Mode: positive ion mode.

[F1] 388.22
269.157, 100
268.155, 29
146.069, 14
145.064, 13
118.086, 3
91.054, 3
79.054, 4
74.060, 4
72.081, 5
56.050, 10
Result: Low-mass fragments fit 72.081 C4H10N+, 56.050 C3H6N+. No confident formula. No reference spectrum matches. Elutes at 586 s.

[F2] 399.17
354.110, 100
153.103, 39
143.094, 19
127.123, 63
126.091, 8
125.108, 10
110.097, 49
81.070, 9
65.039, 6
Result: Low-mass fragments fit 153.103 C8H13N2O+, 127.123 C7H15N2+, 126.091 C7H12NO+, 125.108 C7H13N2+, 110.097 C7H12N+, 81.070 C6H9+, 65.039 C5H5+. No confident formula. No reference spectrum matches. Elutes at 546 s.

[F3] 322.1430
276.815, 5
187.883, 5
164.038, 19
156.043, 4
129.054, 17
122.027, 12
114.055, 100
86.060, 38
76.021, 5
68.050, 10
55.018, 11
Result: Low-mass fragments fit 129.054 C6H9O3+, 114.055 C5H8NO2+, 86.060 C4H8NO+, 68.050 C4H6N+, 55.018 C3H3O+. No confident formula. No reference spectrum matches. Elutes at 492 s.

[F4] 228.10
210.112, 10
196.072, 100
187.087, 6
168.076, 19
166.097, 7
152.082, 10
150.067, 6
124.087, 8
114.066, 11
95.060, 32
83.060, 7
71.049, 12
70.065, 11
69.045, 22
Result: Low-mass fragments fit 166.097 C8H12N3O+, 152.082 C7H10N3O+, 124.087 C6H10N3+, 95.060 C5H7N2+, 83.060 C4H7N2+, 71.049 C4H7O+, 70.065 C4H8N+, 69.045 C3H5N2+. No confident formula. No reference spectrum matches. Elutes at 490 s.

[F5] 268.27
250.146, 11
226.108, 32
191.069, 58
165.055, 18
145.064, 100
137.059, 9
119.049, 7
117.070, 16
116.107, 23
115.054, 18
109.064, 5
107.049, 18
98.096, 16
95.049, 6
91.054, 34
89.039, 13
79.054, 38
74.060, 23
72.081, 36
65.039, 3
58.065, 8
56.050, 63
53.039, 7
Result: Low-mass fragments fit 58.065 C3H8N+, 56.050 C3H6N+, 53.039 C4H5+. No confident formula. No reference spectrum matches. Elutes at 584 s.

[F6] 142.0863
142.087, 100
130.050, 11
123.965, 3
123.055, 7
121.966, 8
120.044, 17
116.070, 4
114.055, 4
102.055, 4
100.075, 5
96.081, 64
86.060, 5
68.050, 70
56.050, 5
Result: Low-mass fragments fit 114.055 C5H8NO2+, 102.055 C4H8NO2+, 100.075 C5H10NO+, 96.081 C6H10N+, 86.060 C4H8NO+, 68.050 C4H6N+. No confident formula. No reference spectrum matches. Elutes at 441 s.

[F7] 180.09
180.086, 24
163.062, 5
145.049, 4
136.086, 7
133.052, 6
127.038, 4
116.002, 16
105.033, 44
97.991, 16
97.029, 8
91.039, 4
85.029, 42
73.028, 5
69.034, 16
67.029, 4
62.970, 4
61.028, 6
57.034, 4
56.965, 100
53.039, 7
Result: No confident formula. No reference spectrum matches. Elutes at 501 s.

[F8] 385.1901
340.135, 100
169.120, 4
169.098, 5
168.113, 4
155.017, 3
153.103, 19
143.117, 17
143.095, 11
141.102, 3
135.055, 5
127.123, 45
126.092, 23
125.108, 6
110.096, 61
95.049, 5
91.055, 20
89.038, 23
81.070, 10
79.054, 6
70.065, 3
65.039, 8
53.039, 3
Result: Low-mass fragments fit 169.098 C8H13N2O2+, 127.123 C7H15N2+, 126.092 C7H12NO+, 110.096 C7H12N+, 95.049 C6H7O+, 91.055 C7H7+, 89.038 C7H5+, 81.070 C6H9+, 79.054 C6H7+, 65.039 C5H5+. Commonly read as 91.055 (benzyl or tropylium), though other structures fit. No confident formula. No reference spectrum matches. Elutes at 419 s.

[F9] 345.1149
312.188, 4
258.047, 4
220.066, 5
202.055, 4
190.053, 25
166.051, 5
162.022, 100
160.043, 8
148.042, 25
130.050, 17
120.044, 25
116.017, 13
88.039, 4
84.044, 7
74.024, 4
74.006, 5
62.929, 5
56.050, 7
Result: Low-mass fragments fit 130.050 C5H8NO3+, 84.044 C4H6NO+, 56.050 C3H6N+. No confident formula. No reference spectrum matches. Elutes at 449 s.

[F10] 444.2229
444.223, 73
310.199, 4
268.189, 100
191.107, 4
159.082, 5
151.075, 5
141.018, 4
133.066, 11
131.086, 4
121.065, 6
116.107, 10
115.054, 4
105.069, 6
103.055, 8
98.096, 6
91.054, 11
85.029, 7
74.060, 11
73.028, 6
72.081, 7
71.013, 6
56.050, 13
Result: Low-mass fragments fit 121.065 C8H9O+, 116.107 C6H14NO+, 103.055 C8H7+, 98.096 C6H12N+, 91.054 C7H7+, 85.029 C4H5O2+, 74.060 C3H8NO+, 73.028 C3H5O2+, 72.081 C4H10N+, 71.013 C3H3O2+. No confident formula. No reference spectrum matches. Elutes at 430 s.

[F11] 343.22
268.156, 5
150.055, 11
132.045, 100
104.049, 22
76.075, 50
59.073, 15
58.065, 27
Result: Low-mass fragments fit 104.049 C7H6N+, 76.075 C3H10NO+, 58.065 C3H8N+. No confident formula. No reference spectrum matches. Elutes at 582 s.

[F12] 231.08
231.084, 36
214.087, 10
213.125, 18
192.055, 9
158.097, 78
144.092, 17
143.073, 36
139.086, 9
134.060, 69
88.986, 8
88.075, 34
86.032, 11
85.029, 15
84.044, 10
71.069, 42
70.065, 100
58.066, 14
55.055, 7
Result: Low-mass fragments fit 158.097 C11H12N+, 88.075 C4H10NO+, 85.029 C4H5O2+, 84.044 C4H6NO+, 70.065 C4H8N+, 58.066 C3H8N+. Commonly read as 70.065 (proline immonium), though other structures fit. No confident formula. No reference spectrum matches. Elutes at 501 s.

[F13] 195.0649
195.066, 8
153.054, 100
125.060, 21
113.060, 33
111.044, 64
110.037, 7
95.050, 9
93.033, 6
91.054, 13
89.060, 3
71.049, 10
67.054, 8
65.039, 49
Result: Low-mass fragments fit 125.060 C7H9O2+, 113.060 C6H9O2+, 111.044 C6H7O2+, 95.050 C6H7O+, 93.033 C6H5O+, 91.054 C7H7+, 71.049 C4H7O+, 67.054 C5H7+, 65.039 C5H5+. No confident formula. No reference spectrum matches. Elutes at 501 s.

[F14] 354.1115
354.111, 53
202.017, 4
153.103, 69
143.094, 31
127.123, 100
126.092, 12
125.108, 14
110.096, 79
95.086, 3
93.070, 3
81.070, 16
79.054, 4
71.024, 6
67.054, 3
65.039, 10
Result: Low-mass fragments fit 153.103 C8H13N2O+, 127.123 C7H15N2+, 126.092 C7H12NO+, 125.108 C7H13N2+, 81.070 C6H9+, 71.024 C2H3N2O+, 65.039 C5H5+. No confident formula. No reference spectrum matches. Elutes at 556 s.

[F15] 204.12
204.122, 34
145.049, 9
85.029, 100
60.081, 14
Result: Low-mass fragments fit 60.081 C3H10N+. No confident formula. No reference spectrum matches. Elutes at 534 s.

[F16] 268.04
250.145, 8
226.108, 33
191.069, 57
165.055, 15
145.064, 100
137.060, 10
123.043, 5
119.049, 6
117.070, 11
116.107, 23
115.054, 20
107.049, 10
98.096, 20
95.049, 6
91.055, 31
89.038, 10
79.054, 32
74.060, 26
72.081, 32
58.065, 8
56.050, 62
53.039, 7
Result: Low-mass fragments fit 117.070 C9H9+, 115.054 C9H7+, 107.049 C7H7O+, 95.049 C6H7O+, 91.055 C7H7+, 89.038 C7H5+, 79.054 C6H7+, 58.065 C3H8N+, 56.050 C3H6N+, 53.039 C4H5+. Commonly read as 91.055 (benzyl or tropylium), though other structures fit. No confident formula. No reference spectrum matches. Elutes at 585 s.

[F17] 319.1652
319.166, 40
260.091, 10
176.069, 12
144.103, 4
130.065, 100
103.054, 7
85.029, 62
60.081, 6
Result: Low-mass fragments fit 130.065 C9H8N+, 103.054 C8H7+, 85.029 C4H5O2+, 60.081 C3H10N+. Commonly read as 130.065 (indole methylene), 85.029 (the acylcarnitine marker), though other structures fit. No confident formula. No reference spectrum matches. Elutes at 448 s.

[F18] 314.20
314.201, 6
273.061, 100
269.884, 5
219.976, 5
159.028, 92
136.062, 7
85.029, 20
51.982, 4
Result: Low-mass fragments fit 85.029 C4H5O2+. No confident formula. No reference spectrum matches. Elutes at 495 s.

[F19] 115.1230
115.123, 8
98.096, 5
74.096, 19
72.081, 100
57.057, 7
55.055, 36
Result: Low-mass fragments fit 74.096 C4H12N+, 72.081 C4H10N+. No confident formula. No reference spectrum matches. Elutes at 454 s.

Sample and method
Organism or sample type: Homo sapiens
MS platform: Q Exactive
Sample metadata: method: pHILIC, Q Exactive, positive mode MS/MS; clinical group: resistant hypertension patients; material: urine; extract: chloroform/methanol/water (1:3:1); smoking: ExSmoker
Project: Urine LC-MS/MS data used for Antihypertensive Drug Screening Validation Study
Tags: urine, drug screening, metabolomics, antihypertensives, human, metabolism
